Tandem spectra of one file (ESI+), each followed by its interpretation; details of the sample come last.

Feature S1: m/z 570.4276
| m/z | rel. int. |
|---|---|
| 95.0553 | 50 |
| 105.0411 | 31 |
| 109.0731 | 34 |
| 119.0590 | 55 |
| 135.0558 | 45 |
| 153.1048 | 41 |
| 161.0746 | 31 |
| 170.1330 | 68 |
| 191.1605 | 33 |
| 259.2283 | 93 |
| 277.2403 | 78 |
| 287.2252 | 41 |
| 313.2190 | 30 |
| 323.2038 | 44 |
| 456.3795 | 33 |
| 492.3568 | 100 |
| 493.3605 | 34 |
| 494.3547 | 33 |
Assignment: No annotation. Eluted at 5.4 min.

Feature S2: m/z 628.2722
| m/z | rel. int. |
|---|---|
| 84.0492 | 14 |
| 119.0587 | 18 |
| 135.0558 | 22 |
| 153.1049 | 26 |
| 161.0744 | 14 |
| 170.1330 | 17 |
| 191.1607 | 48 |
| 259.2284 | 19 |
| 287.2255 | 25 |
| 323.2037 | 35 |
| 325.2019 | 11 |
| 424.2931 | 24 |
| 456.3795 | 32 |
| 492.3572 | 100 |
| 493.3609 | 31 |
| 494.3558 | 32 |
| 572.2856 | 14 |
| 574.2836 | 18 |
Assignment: Not annotated. Eluted at 5.5 min.

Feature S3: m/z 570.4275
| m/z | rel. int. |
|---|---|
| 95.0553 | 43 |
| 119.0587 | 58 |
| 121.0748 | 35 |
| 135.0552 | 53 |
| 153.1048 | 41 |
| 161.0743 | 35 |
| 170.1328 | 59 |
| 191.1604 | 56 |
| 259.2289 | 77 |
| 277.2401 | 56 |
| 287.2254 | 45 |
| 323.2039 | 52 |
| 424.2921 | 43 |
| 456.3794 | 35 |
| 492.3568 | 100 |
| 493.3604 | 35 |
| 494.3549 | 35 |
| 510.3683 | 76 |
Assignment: No annotation. Eluted at 5.5 min.

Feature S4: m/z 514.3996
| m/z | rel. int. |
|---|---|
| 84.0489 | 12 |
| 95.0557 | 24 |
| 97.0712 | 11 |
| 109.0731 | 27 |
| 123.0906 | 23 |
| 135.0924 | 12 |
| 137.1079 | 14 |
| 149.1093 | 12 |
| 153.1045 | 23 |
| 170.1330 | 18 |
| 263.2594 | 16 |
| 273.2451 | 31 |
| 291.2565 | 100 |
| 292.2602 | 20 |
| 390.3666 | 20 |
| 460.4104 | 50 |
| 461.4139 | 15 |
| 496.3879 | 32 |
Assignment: Mass differences fit H2O to 496.3879. By mass alone: 137.1079 C8H13N2+. Eluted at 5.5 min.

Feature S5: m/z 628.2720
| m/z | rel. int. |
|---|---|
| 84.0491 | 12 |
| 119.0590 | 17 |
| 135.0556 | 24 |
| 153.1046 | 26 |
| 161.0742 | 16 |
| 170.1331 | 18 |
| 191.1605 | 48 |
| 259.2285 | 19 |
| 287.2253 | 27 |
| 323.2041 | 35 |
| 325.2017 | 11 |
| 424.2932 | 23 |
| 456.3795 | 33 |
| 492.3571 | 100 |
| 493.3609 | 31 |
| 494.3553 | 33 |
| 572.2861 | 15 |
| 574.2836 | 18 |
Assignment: Unknown. Eluted at 5.5 min.

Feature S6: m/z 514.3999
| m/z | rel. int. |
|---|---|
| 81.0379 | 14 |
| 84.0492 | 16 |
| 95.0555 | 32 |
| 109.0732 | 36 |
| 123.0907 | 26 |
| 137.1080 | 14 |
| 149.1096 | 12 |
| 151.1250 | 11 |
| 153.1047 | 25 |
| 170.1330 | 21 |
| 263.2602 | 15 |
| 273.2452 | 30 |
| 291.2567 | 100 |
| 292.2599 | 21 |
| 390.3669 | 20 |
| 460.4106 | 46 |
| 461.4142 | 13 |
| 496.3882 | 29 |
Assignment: Mass differences fit H2O to 496.3882. Eluted at 5.5 min.

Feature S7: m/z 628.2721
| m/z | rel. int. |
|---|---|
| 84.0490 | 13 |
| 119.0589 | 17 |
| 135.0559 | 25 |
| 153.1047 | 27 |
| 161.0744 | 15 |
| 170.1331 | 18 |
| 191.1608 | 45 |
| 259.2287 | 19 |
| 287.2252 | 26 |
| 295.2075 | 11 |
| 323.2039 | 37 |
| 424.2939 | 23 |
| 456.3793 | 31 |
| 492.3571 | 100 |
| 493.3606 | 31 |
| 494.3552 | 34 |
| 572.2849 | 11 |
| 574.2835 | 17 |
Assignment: No confident match or formula. Eluted at 5.5 min.

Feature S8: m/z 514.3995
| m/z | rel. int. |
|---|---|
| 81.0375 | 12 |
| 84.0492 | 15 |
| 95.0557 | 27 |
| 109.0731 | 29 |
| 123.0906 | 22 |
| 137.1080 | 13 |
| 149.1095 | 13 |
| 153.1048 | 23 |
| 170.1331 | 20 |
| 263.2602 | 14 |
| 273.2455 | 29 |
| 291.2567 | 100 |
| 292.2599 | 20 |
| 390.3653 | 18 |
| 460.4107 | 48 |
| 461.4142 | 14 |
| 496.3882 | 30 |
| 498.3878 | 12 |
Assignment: Mass differences fit H2O to 496.3882. Eluted at 5.6 min.

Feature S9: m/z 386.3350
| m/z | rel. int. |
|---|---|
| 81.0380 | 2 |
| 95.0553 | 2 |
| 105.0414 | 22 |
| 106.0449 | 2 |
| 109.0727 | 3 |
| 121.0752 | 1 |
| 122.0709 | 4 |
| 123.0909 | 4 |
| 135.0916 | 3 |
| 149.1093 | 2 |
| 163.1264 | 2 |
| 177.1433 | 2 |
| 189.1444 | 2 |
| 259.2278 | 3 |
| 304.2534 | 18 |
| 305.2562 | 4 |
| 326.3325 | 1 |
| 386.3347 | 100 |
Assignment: By mass alone: 135.0916 C8H11N2+, 122.0709 C6H8N3+. Eluted at 5.6 min.

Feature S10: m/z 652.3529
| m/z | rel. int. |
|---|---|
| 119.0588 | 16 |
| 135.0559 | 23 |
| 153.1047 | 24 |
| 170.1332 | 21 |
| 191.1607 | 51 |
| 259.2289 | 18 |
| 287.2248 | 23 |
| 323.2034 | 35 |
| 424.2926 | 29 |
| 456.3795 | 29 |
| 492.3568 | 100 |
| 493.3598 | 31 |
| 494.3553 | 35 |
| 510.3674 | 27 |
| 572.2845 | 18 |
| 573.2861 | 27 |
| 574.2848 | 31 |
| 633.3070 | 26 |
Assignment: Unassigned. Eluted at 5.8 min.

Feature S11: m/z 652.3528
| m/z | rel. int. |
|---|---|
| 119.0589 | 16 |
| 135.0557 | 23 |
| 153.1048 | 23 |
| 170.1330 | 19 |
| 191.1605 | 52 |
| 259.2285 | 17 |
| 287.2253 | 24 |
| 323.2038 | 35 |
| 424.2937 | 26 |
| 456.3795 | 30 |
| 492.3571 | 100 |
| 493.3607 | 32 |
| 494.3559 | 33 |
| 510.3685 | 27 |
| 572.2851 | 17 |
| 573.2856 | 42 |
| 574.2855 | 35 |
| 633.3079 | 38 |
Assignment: No annotation. Eluted at 5.8 min.

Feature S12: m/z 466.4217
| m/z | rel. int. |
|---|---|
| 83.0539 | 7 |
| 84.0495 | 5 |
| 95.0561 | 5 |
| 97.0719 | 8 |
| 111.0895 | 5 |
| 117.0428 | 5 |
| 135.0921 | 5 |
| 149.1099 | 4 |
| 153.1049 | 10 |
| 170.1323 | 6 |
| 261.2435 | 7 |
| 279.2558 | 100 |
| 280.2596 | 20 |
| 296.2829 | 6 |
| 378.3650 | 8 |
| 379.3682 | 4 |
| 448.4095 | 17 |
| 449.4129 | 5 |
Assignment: Mass differences fit H2O to 448.4095. By mass alone: 135.0921 C8H11N2+. Eluted at 5.9 min.

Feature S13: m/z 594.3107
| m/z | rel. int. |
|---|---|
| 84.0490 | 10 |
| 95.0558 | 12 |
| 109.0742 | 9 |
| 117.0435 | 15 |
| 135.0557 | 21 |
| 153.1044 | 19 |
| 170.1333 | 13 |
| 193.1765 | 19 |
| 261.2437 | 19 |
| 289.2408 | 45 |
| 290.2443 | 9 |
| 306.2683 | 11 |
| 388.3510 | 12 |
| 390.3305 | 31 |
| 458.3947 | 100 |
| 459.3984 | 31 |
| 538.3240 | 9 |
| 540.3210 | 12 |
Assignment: No confident match or formula. Eluted at 6.0 min.

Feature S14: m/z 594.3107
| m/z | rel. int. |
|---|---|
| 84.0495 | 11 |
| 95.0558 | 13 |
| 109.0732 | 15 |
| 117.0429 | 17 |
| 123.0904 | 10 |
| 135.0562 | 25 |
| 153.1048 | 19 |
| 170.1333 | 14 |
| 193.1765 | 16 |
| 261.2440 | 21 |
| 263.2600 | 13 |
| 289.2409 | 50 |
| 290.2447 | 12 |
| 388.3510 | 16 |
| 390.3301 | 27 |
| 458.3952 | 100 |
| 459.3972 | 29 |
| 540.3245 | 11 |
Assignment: Unassigned. Eluted at 6.0 min.

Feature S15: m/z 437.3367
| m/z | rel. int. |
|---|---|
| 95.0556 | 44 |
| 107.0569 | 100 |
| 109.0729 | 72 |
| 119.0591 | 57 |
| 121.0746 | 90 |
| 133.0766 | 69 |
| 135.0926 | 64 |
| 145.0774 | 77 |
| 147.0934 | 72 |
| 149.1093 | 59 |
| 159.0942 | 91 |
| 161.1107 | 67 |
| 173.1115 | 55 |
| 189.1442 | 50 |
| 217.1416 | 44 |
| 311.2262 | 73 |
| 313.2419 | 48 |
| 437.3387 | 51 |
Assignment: By mass alone: 133.0766 C8H9N2+. Eluted at 6.0 min.

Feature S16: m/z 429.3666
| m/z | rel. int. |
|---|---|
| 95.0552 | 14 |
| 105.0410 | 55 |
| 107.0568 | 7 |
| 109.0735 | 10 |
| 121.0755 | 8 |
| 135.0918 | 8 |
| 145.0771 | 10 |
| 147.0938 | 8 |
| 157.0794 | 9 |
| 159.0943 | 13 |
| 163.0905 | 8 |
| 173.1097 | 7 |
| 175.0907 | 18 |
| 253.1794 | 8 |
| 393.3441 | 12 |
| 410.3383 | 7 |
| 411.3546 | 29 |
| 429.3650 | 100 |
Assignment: Mass differences fit H2O to 411.3546, 2 H2O to 393.3441. By mass alone: 135.0918 C8H11N2+, 121.0755 C7H9N2+. Eluted at 6.1 min.

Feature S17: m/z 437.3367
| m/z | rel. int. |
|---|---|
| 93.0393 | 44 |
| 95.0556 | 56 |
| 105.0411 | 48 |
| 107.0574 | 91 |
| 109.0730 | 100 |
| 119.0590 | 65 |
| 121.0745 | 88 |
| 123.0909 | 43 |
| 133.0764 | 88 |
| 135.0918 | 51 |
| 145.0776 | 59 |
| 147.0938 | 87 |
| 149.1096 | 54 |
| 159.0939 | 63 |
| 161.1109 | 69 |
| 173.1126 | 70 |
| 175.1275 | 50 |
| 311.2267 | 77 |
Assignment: By mass alone: 135.0918 C8H11N2+, 133.0764 C8H9N2+. Eluted at 6.1 min.

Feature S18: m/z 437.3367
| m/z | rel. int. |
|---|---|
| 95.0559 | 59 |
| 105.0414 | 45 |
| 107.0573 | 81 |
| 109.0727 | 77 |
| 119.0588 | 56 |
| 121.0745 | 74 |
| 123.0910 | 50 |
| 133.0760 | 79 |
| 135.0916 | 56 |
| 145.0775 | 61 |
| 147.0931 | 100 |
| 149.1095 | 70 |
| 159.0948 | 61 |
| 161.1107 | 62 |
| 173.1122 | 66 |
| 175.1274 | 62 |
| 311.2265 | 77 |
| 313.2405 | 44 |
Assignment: By mass alone: 135.0916 C8H11N2+, 133.0760 C8H9N2+. Eluted at 6.1 min.

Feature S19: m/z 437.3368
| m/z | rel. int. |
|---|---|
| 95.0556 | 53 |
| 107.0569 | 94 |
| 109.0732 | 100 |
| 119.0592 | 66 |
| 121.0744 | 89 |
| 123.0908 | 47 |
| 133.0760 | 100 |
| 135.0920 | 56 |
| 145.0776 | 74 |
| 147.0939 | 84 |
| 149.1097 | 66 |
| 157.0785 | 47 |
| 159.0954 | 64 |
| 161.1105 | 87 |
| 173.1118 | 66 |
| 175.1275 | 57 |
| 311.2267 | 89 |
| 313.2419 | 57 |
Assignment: By mass alone: 135.0920 C8H11N2+, 133.0760 C8H9N2+. Eluted at 6.1 min.

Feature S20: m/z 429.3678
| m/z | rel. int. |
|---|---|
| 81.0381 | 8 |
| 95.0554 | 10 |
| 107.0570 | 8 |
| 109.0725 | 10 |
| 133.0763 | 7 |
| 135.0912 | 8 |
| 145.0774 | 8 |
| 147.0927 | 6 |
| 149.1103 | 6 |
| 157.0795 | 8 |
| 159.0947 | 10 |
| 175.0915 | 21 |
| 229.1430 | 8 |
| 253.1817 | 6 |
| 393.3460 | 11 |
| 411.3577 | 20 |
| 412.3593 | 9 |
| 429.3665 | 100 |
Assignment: Mass differences fit H2O to 411.3577, 2 H2O to 393.3460. By mass alone: 135.0912 C8H11N2+, 133.0763 C8H9N2+. Eluted at 6.2 min.

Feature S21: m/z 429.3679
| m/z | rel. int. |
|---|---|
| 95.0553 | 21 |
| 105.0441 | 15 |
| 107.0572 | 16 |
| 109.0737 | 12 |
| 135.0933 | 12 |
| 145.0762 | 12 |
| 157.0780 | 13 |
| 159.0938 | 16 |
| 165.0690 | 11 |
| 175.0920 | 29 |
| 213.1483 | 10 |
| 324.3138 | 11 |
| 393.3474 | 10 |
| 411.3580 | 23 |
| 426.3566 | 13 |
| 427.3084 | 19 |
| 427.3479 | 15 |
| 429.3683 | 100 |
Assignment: By mass alone: 145.0762 C9H9N2+, 105.0441 C6H5N2+. Eluted at 6.2 min.

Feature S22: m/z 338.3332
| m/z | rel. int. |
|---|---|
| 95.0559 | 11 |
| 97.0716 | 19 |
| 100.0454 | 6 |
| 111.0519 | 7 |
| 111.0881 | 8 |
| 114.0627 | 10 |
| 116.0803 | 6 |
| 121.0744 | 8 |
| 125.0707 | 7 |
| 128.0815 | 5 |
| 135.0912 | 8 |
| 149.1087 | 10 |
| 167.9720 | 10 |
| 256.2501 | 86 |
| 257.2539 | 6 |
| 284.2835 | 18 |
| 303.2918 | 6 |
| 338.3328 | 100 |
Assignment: By mass alone: 135.0912 C8H11N2+, 128.0815 C5H10N3O+, 125.0707 C6H9N2O+. Eluted at 6.2 min.

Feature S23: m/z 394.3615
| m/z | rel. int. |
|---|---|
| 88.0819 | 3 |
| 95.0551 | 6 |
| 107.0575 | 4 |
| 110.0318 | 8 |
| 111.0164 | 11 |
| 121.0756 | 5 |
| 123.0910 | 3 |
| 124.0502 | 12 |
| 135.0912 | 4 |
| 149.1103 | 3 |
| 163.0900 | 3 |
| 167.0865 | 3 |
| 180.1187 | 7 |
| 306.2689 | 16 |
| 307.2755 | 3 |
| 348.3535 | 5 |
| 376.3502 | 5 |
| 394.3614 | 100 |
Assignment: Mass differences fit H2O to 376.3502. By mass alone: 135.0912 C8H11N2+, 124.0502 C5H6N3O+, 121.0756 C7H9N2+. Eluted at 6.3 min.

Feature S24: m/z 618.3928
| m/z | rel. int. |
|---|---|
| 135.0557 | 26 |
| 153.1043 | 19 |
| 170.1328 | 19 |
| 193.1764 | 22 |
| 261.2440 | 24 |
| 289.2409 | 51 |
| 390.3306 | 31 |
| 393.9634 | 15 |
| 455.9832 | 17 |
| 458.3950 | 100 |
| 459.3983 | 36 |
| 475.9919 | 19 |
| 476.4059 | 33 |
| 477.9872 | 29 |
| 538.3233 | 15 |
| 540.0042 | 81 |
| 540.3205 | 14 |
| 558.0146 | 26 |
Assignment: No confident match or formula. Eluted at 6.3 min.

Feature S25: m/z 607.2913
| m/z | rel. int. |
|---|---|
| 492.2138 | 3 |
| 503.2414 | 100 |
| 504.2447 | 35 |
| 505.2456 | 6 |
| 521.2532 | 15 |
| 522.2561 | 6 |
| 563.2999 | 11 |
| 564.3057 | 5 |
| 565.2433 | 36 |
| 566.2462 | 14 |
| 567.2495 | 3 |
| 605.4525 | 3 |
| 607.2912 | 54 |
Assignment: Mass differences fit C3H6 to 565.2433, CO2 to 563.2999. Eluted at 6.3 min.

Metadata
Organism or sample type: Moorena bouillonii
Mass spectrometer: impact HD
Study design: Crude extracts of field-collected -cultured Moorena bouillonii and related Lyngbya cyanobacteria from many tropical sites were profiled by LC-MS/MS for molecular networking. Samples include QC and analysis blanks; sites include shrimp-associated and non-associated collections.
Latitude and longitude as deposited: 13.44 N, 144.64 E
Shrimp association: nonshrimp
Extract: dichloromethane-methanol (2:1)
Material: cyanobacterial biomass
Setting: Guam
Data set: Moorena bouillonii extracts
Accession: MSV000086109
